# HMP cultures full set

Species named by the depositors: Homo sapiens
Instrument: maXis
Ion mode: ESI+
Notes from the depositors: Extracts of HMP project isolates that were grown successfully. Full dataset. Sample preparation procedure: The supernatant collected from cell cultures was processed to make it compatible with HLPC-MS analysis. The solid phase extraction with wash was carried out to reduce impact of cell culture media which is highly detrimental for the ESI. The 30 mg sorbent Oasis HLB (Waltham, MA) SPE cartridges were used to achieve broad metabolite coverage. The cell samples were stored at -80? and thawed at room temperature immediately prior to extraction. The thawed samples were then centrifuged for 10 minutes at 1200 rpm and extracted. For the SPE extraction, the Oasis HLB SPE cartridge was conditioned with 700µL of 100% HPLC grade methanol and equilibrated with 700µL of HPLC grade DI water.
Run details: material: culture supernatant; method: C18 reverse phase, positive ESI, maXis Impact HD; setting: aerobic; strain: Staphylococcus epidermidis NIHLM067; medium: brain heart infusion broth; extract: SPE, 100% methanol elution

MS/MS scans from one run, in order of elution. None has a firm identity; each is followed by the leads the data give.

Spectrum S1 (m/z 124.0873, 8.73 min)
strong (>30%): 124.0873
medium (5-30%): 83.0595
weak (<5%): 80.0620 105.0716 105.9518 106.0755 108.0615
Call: Composition C6H10N3+; not identified further. This scan alone may not settle the call. Confidence 0.91.
Peaks:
83.0595 C4H7N2+ (loss of C2H3N)
124.0873 C6H10N3+ precursor

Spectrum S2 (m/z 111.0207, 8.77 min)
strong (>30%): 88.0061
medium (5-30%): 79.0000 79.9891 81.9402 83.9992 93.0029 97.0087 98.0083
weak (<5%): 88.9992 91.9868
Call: Tentative composition C2H8O3P+. This scan alone may not settle the call. Much of the strong signal is not assigned to this ion.

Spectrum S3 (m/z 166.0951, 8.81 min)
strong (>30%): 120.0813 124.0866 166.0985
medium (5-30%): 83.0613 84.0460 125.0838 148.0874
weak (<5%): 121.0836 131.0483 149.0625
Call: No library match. No formula scored well. Fragments with one fitting formula: 83.0613 C4H7N2+.
